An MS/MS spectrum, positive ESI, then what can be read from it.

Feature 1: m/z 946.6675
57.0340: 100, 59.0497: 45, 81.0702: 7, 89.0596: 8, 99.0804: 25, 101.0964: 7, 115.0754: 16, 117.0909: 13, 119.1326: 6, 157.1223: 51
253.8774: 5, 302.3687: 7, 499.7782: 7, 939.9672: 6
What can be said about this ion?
By mass alone: 157.1223 C9H17O2+, 117.0909 C6H13O2+, 115.0754 C6H11O2+, 101.0964 C6H13O+, 99.0804 C6H11O+, 89.0596 C4H9O2+, 81.0702 C6H9+, 59.0497 C3H7O+, 57.0340 C3H5O+. tR 6.3 min.

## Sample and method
Instrument: Q Exactive
Sample: run type: blank
Data set: Bacteriophage
Keywords: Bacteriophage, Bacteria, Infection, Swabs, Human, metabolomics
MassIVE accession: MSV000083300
